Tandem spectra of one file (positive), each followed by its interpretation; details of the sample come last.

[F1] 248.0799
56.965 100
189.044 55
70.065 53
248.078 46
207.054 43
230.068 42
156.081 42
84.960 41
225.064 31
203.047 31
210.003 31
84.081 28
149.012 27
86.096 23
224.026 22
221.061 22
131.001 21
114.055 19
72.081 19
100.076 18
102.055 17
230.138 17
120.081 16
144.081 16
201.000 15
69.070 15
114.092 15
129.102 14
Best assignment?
Fragments with one fitting formula: 156.081 C11H10N+, 114.055 C5H8NO2+, 86.096 C5H12N+, 84.081 C5H10N+, 70.065 C4H8N+. Often a marker: 86.096 (leucine or isoleucine immonium), 84.081 (lysine or pipecolate immonium), 70.065 (proline immonium); isomers are possible. No formula scored well. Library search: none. RT = 101 s

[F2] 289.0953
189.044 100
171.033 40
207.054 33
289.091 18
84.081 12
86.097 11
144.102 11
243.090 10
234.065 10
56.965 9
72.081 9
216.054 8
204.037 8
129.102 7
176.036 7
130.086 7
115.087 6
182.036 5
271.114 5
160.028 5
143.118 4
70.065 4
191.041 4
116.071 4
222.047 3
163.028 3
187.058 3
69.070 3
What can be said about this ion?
Fragments with one fitting formula: 144.102 C7H14NO2+, 129.102 C6H13N2O+, 86.097 C5H12N+, 84.081 C5H10N+, 72.081 C4H10N+. No formula scored well. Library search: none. RT = 41 s

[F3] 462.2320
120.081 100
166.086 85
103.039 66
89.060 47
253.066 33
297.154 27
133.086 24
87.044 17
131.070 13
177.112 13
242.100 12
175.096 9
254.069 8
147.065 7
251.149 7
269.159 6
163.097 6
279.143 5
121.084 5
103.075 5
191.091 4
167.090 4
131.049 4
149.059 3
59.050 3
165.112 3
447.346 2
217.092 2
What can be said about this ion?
[2M+NH4]+ of C11H14N2O3; probably Glycyl-phenylalanine, NCC(=O)NC(Cc1ccccc1)C(=O)O or a near isomer. Another ion of the same compound would help confirm this. RT = 32 s

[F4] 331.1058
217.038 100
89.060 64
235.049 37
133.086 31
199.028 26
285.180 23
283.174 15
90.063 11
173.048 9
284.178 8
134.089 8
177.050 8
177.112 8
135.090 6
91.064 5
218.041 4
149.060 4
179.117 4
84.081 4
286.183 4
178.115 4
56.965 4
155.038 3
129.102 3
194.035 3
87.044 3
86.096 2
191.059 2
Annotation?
Fragments with one fitting formula: 89.060 C4H9O2+. Often a marker: 89.060 (polyethylene glycol unit); isomers are possible. No formula scored well. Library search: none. RT = 92 s

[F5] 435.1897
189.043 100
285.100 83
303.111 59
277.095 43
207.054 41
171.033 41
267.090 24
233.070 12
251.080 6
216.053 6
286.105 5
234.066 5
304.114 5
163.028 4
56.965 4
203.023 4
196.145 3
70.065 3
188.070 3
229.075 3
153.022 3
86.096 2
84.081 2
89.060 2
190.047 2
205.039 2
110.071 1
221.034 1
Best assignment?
Tentative formulas, best first: C17H31N4O7S+ (98% of fragment height). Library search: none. RT = 42 s

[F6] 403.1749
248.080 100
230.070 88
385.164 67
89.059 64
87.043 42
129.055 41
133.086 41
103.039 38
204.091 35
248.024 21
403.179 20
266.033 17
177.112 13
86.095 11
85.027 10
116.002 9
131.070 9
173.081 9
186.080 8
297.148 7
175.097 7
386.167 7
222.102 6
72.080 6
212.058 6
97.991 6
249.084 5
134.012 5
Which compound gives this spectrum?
Precursor loses H2O to 385.164. Fragments with one fitting formula: 131.070 C6H11O3+, 129.055 C6H9O3+, 103.039 C4H7O3+, 72.080 C4H10N+. No formula scored well. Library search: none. RT = 135 s

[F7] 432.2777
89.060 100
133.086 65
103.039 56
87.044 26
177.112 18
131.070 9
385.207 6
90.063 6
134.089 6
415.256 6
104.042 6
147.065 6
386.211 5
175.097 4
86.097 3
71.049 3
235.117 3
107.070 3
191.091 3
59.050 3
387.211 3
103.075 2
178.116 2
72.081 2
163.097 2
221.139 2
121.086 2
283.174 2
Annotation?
Assigned ions: 177.112 C8H17O4+, 147.065 C6H11O4+, 131.070 C6H11O3+, 103.039 C4H7O3+, 89.060 C4H9O2+, 87.044 C4H7O2+. [M+NH4]+ of C18H38O10, probably Nonaethylene glycol, OCCOCCOCCOCCOCCOCCOCCOCCOCCO. RT = 141 s.
Candidates for C18H38O10 [M+NH4]+, with the chance of each: Nonaethylene glycol, OCCOCCOCCOCCOCCOCCOCCOCCOCCO, p=0.83; other, p=0.17

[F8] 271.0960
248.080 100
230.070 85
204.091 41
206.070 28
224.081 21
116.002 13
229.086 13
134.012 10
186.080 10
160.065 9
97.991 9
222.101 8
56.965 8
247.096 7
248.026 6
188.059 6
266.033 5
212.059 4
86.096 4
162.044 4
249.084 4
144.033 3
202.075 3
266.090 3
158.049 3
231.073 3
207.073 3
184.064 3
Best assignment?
Likely calcium adduct ion: CaC10H19N2O4+. RT = 130 s

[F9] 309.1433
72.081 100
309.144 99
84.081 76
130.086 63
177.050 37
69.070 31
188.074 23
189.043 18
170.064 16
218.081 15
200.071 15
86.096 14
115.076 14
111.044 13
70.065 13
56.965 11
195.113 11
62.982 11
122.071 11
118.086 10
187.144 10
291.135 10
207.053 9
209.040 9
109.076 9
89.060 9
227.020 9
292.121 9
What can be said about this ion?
Precursor loses C3H9NO2 to 218.081. Assigned ions: 130.086 C6H12NO2+, 84.081 C5H10N+, 72.081 C4H10N+. Likely formula C15H20N2O5 ([M+H]+, ion C15H21N2O5+). RT = 42 s

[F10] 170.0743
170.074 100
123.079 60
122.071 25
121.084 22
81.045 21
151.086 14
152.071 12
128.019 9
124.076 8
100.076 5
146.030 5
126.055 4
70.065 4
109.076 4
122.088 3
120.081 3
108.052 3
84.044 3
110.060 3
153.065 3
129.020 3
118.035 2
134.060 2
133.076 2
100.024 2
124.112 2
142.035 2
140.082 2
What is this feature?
Precursor loses CH4S to 122.071. Assigned ions: 122.071 C6H8N3+, 81.045 C4H5N2+, 70.065 C4H8N+. [M+H]+ of C7H11N3S; best candidate, uncertain: 2-methyl-5-(methylsulfanylmethyl)pyrimidin-4-amine, CSCc1cnc(C)nc1N. RT = 27 s.
Candidates for C7H11N3S [M+H]+, with the chance of each: 2-methyl-5-(methylsulfanylmethyl)pyrimidin-4-amine, CSCc1cnc(C)nc1N, p=0.69; other, p=0.31

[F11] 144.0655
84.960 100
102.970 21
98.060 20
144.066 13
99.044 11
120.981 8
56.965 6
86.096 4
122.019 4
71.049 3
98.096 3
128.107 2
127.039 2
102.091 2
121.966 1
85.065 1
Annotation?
Precursor loses CH3NO to 99.044, CH2O2 to 98.060. Composition C6H10NO3+; not identified further. Another ion of the same compound would help confirm this. Much of the strong signal is not assigned to this ion. RT = 56 s

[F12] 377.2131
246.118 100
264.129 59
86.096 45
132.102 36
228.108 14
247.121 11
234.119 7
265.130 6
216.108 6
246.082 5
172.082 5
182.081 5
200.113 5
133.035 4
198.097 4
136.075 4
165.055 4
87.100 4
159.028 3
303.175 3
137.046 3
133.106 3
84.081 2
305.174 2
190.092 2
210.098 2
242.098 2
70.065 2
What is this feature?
Fragments with one fitting formula: 132.102 C6H14NO2+, 86.096 C5H12N+. Often a marker: 86.096 (leucine or isoleucine immonium); isomers are possible. No formula scored well. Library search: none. RT = 22 s

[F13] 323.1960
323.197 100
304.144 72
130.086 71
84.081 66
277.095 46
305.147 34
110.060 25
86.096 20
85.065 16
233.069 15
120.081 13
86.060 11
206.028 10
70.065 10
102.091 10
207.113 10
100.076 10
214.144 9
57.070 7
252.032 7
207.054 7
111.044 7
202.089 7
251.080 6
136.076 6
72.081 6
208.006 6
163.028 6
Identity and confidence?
Composition C17H27N2O4+; not identified further. A better scan would help confirm this. RT = 64 s

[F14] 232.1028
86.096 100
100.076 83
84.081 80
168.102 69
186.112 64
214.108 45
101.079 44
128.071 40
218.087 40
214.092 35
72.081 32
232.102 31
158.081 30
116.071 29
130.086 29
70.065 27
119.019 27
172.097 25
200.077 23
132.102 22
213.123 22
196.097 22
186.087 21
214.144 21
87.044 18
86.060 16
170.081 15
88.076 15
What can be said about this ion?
Precursor loses H2O to 214.092, CH4O to 200.077. No formula scored well. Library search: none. RT = 21 s

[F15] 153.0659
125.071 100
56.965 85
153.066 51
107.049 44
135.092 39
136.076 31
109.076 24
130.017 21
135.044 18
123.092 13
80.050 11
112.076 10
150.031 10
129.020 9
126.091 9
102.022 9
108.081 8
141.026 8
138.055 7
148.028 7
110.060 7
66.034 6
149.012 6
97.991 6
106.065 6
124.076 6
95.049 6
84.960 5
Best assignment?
Precursor loses CO to 125.071, CO2 to 109.076. Fragments: 125.071 C6H9N2O+, 110.060 C6H8NO+, 109.076 C6H9N2+, 80.050 C5H6N+. Likely formula C7H8N2O2 ([M+H]+, ion C7H9N2O2+). RT = 63 s

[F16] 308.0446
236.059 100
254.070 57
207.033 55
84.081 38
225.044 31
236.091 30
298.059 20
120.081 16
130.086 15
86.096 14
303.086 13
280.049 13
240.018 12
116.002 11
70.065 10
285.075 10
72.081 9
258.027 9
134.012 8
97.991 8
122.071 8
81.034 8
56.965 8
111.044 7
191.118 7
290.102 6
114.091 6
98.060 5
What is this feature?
Precursor loses CO to 280.049. Fragments with one fitting formula: 120.081 C8H10N+, 86.096 C5H12N+, 84.081 C5H10N+, 72.081 C4H10N+, 70.065 C4H8N+. Often a marker: 120.081 (phenylalanine immonium), 84.081 (lysine or pipecolate immonium); isomers are possible. No formula scored well. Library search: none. RT = 61 s

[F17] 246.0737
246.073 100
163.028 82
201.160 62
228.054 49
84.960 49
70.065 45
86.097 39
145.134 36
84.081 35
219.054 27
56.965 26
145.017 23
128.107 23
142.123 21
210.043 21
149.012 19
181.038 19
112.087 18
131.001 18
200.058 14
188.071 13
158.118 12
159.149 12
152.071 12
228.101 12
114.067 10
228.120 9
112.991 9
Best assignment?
Ion formula probably C11H13NNaO4+. Another ion of the same compound would help confirm this. RT = 66 s

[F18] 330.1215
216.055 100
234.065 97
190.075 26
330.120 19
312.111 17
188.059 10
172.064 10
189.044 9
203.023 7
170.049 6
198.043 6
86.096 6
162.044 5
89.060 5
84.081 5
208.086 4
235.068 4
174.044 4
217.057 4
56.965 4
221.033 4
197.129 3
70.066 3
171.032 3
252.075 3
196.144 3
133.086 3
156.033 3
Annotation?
Precursor loses H2O to 312.111. Fragments with one fitting formula: 89.060 C4H9O2+, 86.096 C5H12N+. No formula scored well. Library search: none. RT = 40 s

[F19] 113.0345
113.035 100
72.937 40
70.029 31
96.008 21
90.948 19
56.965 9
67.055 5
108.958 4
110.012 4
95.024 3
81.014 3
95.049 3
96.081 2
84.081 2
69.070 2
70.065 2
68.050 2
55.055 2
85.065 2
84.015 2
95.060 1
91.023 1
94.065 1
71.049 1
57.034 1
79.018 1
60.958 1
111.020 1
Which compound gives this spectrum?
Precursor loses NH3 to 96.008, HNCO to 70.029. Peaks explained: 96.008 C4H2NO2+, 95.024 C4H3N2O+, 70.029 C3H4NO+. Composition C4H5N2O2+; not identified further. RT = 113 s

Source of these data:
Organism: Homo sapiens
Instrument: Q Exactive
Study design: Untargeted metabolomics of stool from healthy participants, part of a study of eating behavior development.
Run details: extract: ethanol-water (9:1); clinical group: healthy; method: C18 RP-UHPLC, Q Exactive, positive mode; material: stool
Dataset: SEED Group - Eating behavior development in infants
Tags: Metabolomics
MassIVE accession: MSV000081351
